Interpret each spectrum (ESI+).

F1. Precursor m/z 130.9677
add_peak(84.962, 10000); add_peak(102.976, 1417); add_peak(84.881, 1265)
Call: Reads as inorganic or metal-containing ion. A better scan would help confirm this. RT 122 s.

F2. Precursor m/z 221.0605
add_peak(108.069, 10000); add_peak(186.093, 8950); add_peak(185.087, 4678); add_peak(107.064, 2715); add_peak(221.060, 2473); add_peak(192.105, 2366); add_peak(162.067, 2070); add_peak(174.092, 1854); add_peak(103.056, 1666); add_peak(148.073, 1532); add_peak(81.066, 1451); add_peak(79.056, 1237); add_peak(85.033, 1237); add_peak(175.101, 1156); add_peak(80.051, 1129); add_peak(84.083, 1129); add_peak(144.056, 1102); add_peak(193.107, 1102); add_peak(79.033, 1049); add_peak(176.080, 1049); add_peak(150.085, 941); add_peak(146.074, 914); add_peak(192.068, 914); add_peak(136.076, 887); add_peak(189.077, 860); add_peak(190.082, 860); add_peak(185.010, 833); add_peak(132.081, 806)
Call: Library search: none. No confident formula. By mass alone: 84.083 C5H10N+, 80.051 C5H6N+. RT 136 s.

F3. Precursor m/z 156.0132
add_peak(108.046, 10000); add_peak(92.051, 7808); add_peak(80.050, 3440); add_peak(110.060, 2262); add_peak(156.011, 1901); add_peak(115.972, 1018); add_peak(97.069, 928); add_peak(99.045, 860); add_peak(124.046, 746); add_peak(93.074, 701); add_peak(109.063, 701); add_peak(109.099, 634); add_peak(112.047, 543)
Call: [M+H-H2O]+ of C6H7NO3S, probably Sulfanilic acid, Nc1ccc(S(=O)(=O)O)cc1. RT 144 s.
Candidates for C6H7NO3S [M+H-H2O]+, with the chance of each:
Sulfanilic acid, Nc1ccc(S(=O)(=O)O)cc1: 75%
Aniline-2-sulfonic acid, Nc1ccccc1S(=O)(=O)O: 4%
none of these: 21%
Peaks:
80.050 = C5H6N+
92.051 = C6H6N+
108.046 = C6H6NO+
156.011 = precursor

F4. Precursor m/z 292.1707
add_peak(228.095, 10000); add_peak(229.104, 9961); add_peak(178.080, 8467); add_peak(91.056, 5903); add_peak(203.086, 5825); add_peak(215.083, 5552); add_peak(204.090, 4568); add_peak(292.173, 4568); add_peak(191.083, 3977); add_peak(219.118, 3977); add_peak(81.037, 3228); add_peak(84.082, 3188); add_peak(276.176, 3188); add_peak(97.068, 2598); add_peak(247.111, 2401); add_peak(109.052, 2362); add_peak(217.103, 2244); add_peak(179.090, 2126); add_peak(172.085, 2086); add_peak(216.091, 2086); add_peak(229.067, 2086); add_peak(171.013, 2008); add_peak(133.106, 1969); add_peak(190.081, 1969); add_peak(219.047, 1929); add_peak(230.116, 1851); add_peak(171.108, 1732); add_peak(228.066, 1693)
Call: Ion formula probably C20H22NO+. Some main peaks are unassigned, so the spectrum may be mixed. RT 146 s.

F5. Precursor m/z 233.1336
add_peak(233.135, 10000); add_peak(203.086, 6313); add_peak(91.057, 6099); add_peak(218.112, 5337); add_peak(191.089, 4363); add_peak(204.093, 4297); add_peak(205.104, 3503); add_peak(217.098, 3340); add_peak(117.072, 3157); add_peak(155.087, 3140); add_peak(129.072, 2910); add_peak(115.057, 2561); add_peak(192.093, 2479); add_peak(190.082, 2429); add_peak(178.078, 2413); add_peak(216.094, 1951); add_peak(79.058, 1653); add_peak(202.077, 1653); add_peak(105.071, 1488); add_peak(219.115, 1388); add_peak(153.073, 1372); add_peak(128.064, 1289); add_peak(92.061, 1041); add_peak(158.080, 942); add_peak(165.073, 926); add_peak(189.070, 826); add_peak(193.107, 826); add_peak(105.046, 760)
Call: Ion formula C18H17+; adduct and structure open. A better scan would help confirm this. RT 151 s.

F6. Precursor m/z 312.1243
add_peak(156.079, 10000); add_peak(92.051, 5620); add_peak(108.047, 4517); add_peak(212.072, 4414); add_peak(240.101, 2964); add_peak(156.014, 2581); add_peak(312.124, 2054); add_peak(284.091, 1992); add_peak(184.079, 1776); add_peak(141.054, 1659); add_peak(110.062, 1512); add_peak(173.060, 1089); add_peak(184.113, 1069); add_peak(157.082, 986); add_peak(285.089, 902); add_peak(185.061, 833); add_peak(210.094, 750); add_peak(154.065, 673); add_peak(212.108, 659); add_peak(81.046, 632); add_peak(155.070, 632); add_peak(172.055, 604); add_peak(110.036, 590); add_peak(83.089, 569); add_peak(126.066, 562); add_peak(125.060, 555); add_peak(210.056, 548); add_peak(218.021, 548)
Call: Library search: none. No confident formula. Losses from the precursor: C2H4 to 284.091. By mass alone: 110.062 C6H8NO+, 81.046 C4H5N2+. RT 156 s.

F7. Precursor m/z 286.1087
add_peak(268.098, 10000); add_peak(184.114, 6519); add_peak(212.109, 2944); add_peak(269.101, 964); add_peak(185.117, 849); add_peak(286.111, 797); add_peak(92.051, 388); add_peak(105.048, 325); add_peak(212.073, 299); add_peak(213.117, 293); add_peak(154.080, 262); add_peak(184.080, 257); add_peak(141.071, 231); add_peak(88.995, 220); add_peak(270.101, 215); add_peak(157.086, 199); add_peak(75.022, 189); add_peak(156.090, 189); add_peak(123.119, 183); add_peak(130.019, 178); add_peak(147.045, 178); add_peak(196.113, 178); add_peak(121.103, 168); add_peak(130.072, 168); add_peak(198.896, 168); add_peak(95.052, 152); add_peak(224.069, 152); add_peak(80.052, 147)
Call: [M+H]+ of C16H15NO4, probably Coumarin 343, O=C(O)c1cc2cc3c4c(c2oc1=O)CCCN4CCC3. Class: Coumarins and derivatives. RT 160 s.
Candidates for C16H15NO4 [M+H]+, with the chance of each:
Coumarin 343, O=C(O)c1cc2cc3c4c(c2oc1=O)CCCN4CCC3: 80%
none of these: 20%
Peaks:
184.114 = C13H14N+
212.109 = C14H14NO+
268.098 = C16H14NO3+

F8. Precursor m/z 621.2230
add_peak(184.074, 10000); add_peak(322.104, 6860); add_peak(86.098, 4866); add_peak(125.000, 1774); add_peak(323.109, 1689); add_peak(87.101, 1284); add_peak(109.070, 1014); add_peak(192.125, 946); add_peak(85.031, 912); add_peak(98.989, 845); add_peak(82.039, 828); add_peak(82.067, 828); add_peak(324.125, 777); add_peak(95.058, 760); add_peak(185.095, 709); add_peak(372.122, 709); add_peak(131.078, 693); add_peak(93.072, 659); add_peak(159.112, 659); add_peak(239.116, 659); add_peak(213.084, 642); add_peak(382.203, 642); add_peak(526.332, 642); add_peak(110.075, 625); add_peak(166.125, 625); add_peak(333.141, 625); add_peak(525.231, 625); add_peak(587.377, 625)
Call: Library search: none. No confident formula. By mass alone: 86.098 C5H12N+. RT 162 s.

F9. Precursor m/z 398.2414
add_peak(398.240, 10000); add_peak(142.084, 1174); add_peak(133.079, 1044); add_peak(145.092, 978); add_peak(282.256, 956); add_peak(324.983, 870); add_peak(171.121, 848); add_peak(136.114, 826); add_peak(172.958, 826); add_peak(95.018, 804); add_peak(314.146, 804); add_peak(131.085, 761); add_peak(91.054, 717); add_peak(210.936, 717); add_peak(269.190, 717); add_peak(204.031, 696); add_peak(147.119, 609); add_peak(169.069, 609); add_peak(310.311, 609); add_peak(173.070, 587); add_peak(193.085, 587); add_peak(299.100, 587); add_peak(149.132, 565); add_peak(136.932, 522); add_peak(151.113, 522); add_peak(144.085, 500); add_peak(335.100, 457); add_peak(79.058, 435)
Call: Ion formula C21H33N3NaO3+; adduct and structure open. Another ion of the same compound would help confirm this. RT 171 s.

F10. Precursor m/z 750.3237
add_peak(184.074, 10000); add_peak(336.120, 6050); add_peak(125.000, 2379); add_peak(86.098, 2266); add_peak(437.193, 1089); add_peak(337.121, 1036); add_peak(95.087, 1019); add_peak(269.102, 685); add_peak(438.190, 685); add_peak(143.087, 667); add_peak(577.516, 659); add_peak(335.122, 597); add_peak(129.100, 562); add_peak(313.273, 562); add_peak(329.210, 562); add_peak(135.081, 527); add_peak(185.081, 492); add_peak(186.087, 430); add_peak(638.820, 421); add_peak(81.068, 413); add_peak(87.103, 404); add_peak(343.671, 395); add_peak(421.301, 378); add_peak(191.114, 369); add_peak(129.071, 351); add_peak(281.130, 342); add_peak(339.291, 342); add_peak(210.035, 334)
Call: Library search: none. No confident formula. By mass alone: 95.087 C7H11+, 86.098 C5H12N+. RT 171 s.

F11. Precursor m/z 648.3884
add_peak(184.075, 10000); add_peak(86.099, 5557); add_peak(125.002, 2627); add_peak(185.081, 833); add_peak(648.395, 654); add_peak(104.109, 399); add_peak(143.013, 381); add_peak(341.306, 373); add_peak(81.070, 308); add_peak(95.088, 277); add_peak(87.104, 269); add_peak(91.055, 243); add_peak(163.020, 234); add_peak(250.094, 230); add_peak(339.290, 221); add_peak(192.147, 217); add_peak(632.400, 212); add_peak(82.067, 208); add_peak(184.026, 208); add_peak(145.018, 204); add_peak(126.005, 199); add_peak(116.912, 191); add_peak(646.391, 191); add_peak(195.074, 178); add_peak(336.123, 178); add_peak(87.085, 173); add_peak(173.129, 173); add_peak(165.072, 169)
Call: Ion formula C32H59NO10P+; adduct and structure open. RT 192 s.

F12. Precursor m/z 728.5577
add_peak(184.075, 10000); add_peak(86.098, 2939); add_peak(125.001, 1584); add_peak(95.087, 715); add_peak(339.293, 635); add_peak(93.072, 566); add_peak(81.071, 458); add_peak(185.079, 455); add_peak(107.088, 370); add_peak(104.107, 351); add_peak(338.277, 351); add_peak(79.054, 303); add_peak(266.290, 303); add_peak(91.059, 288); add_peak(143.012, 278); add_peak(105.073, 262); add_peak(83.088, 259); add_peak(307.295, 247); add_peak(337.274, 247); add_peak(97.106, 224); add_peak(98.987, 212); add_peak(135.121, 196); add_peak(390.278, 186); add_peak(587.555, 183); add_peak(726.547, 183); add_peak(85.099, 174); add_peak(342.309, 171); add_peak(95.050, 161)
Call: Ion formula probably C41H79NO7P+. RT 269 s.
Peaks:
81.071 = C6H9+
95.087 = C7H11+

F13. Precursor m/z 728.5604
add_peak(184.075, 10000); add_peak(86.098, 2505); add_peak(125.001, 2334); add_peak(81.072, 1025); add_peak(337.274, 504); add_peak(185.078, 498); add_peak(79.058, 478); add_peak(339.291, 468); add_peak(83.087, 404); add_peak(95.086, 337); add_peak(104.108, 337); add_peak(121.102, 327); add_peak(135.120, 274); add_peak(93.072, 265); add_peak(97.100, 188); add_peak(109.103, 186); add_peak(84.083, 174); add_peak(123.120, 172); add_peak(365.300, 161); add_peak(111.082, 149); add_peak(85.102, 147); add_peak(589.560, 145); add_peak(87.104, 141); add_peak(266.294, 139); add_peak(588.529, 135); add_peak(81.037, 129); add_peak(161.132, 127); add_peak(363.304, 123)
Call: Ion formula probably C41H79NO7P+. RT 324 s.
Peaks:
86.098 = C5H12N+
184.075 = C12H10NO+
337.274 = C21H37O3+
339.291 = C21H39O3+

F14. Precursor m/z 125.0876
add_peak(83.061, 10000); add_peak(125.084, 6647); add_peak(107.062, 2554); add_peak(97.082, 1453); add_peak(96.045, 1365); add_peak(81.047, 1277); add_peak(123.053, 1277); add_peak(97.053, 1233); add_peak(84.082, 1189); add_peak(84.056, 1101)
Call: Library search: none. No confident formula. RT 403 s.

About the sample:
MS platform: maXis
Run type: blank
Title: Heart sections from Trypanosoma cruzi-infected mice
